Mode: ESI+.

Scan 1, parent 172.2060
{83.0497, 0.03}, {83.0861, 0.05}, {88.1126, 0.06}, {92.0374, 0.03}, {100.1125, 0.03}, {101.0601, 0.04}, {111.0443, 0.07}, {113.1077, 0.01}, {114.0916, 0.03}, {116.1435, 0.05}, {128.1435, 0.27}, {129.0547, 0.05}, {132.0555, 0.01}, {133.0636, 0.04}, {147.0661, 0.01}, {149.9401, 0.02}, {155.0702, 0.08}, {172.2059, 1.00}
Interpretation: C11H26N+; most likely C11H25N as [M+H]+. No structure assigned. (p = 0.82). RT = 540 s

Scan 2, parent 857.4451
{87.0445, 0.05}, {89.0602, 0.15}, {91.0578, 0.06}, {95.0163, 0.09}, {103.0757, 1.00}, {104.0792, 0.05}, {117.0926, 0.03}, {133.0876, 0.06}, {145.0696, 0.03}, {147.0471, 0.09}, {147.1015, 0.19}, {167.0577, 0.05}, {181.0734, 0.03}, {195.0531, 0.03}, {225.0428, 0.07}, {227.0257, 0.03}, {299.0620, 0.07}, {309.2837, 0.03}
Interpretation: Small ions: 89.0602 C4H9O2+, 87.0445 C4H7O2+. RT = 622 s

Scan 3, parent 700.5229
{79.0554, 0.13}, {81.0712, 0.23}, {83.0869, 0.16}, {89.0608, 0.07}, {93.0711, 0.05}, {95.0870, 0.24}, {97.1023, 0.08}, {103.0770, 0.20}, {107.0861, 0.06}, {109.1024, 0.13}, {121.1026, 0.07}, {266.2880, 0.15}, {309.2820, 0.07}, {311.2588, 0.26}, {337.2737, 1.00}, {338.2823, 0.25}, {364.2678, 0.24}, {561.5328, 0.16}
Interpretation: Peaks explained: 337.2737 C21H37O3+, 311.2588 C19H35O3+, 95.0870 C7H11+. Ion formula probably C39H75NO7P+. (p = 0.74). RT = 654 s

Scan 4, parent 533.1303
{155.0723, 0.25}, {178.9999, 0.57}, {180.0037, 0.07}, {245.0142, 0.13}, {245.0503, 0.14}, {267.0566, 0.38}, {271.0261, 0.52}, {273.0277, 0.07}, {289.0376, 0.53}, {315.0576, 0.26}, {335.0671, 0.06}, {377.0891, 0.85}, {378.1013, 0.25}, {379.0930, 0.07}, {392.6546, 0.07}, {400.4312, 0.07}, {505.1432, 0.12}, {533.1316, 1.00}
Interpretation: Candidate ion formulas, none certain: C22H29O13S+ 0.14. RT = 677 s

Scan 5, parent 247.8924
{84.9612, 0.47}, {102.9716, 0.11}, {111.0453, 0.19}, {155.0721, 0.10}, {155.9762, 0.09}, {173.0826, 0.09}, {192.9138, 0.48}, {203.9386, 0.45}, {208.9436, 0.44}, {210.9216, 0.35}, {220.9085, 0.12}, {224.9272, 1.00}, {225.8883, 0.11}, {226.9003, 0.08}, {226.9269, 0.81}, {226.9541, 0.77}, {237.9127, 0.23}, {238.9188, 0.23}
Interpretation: Reads as inorganic or metal-containing ion. (p = 0.80). RT = 693 s

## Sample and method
Organism: Homo sapiens
Mass spectrometer: Q Exactive
Study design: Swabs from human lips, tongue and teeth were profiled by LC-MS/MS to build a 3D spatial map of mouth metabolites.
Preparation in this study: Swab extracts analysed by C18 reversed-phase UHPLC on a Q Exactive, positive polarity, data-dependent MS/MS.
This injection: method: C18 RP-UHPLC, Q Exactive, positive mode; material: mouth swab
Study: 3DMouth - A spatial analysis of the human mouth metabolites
